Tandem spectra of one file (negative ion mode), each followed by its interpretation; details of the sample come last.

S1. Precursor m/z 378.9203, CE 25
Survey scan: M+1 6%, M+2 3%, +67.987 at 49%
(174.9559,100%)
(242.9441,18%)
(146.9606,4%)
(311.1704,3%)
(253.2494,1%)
Likely inorganic or metal-containing ion. Eluted at 921 s.

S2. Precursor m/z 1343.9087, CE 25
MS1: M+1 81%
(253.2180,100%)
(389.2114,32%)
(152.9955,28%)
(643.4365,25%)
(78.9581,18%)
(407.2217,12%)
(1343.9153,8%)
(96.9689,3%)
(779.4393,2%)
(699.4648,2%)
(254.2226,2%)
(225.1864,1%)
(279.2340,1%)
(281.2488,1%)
Ion C73H133O17P2-, likely [M-H]- of C73H134O17P2; structure open. Eluted at 923 s.
Peak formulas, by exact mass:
- 1343.9153 = C73H133O17P2- (precursor)
- 407.2217 = C19H36O7P-
- 389.2114 = C19H34O6P-
- 253.2180 = C16H29O2-
- 152.9955 = C3H6O5P-

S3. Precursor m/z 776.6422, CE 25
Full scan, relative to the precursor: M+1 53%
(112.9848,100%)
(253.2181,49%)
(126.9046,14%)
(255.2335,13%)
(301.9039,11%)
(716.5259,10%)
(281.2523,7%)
Best ion formula, uncertain: C45H85F3NO5-. Another ion of the same compound would help confirm this. Eluted at 923 s.

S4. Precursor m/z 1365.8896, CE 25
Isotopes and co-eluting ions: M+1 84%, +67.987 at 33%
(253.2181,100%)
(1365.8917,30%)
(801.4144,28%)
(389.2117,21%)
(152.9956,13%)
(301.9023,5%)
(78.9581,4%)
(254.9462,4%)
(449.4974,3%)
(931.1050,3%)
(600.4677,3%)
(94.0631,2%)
Tentatively the lipid CL 64:4 (C73H134O17P2, [M+Na-2H]-). Another ion of the same compound would help confirm this. Eluted at 924 s.
Peak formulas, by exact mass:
- 1365.8917 = C73H132NaO17P2- (precursor)
- 253.2181 = C16H29O2-

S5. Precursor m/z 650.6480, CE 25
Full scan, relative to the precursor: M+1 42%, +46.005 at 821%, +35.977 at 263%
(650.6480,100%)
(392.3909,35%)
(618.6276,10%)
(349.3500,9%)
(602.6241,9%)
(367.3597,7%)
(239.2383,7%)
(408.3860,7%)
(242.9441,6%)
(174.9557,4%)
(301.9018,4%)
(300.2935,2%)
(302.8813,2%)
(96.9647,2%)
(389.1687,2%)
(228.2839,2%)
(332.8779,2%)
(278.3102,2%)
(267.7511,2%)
Probably Cer 42:0;O2, C42H85NO3, as [M-H]-. Another ion of the same compound would help confirm this. Eluted at 924 s.
Peak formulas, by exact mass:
- 650.6480 = C42H84NO3- (precursor)
- 408.3860 = C26H50NO2-
- 392.3909 = C26H50NO-
- 367.3597 = C24H47O2-
- 239.2383 = C16H31O-

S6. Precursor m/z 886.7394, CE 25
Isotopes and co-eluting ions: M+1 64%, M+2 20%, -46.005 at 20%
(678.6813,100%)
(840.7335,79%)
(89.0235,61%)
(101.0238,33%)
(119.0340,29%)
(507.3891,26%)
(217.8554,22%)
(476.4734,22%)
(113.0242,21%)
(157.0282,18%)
Best ion formula, uncertain: C51H100NO10-. Eluted at 924 s.

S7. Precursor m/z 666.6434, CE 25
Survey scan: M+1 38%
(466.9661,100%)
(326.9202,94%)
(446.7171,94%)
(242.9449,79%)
Best ion formula, uncertain: C42H84NO4-. This scan alone may not settle the call. Some main peaks are unassigned, so the spectrum may be mixed. Eluted at 926 s.

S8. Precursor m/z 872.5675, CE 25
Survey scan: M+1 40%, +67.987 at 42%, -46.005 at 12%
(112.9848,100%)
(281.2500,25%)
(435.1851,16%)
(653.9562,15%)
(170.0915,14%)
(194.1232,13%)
Best ion formula, uncertain: C46H83NO12P-. This scan alone may not settle the call. Some main peaks are unassigned, so the spectrum may be mixed. Eluted at 926 s.

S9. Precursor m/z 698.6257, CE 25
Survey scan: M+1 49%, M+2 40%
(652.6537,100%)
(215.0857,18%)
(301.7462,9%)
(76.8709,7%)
Likely inorganic or metal-containing ion. Eluted at 927 s.

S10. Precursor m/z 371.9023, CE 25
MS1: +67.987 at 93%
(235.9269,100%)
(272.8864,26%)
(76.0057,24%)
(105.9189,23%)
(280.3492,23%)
Likely inorganic or metal-containing ion. Eluted at 927 s.

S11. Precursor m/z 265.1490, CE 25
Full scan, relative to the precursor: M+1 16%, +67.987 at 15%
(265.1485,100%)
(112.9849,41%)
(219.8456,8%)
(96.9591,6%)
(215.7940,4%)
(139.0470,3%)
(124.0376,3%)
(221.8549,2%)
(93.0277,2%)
Best ion formula, uncertain: C12H25O4S-. Eluted at 928 s.

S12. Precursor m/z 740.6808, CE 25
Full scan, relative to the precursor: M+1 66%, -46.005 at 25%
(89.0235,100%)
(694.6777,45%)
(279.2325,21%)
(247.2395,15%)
Best ion formula, uncertain: C45H90NO6-. This scan alone may not settle the call. Eluted at 929 s.

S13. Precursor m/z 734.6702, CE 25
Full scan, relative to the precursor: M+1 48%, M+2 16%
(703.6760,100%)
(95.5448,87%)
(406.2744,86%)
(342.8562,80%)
Best ion formula, uncertain: C46H88NO5-. This scan alone may not settle the call. Some main peaks are unassigned, so the spectrum may be mixed. Eluted at 929 s.

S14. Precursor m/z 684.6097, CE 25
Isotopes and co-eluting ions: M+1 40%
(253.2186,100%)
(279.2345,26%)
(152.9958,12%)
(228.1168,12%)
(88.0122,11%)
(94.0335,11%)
Ranked ion formulas (unconfirmed): C41H83NO4P- (score 0.14, explains 65%). Eluted at 931 s.

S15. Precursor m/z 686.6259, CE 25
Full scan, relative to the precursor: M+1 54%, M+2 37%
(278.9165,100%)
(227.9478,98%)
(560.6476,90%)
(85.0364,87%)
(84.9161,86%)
Likely inorganic or metal-containing ion. Eluted at 931 s.

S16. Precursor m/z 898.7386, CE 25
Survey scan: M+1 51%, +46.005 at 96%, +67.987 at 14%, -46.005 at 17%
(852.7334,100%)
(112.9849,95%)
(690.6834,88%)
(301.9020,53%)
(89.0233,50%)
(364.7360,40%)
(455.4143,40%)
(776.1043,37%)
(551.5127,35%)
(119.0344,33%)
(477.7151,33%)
Best ion formula, uncertain: C52H100NO10-. Eluted at 932 s.

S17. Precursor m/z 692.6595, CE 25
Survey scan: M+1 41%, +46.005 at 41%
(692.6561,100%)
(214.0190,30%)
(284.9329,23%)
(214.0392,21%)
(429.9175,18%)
Best ion formula, uncertain: C44H86NO4-. Another ion of the same compound would help confirm this. Eluted at 933 s.

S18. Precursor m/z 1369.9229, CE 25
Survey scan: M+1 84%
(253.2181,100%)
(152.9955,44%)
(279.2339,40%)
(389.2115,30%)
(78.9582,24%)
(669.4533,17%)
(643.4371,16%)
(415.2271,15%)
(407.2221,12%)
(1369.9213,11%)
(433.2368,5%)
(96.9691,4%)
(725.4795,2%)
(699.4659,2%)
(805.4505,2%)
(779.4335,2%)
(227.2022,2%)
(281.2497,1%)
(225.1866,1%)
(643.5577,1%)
Ion C75H135O17P2-, likely [M-H]- of C75H136O17P2; structure open. Class: Glycerophospholipids. Eluted at 933 s.
Peak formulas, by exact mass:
- 1369.9213 = C75H135O17P2- (precursor)
- 433.2368 = C21H38O7P-
- 415.2271 = C21H36O6P-
- 407.2221 = C19H36O7P-
- 389.2115 = C19H34O6P-
- 279.2339 = C18H31O2-
- 253.2181 = C16H29O2-
- 152.9955 = C3H6O5P-

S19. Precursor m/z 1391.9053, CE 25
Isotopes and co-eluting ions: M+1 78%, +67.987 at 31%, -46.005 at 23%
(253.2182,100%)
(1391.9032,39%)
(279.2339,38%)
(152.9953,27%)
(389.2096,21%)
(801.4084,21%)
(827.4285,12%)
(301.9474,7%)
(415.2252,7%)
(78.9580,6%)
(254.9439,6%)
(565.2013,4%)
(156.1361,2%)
Best ion formula, uncertain: C77H133O17P2-. This scan alone may not settle the call. Eluted at 933 s.
Peak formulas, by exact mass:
- 1391.9032 = C77H133O17P2- (precursor)
- 279.2339 = C18H31O2-
- 253.2182 = C16H29O2-

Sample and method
Organism: Homo sapiens
Instrument: ABI Sciex 6600 TripleTOF
Material: Cultured cells
Strain: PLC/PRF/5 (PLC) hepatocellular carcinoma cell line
Genotype: wild type
This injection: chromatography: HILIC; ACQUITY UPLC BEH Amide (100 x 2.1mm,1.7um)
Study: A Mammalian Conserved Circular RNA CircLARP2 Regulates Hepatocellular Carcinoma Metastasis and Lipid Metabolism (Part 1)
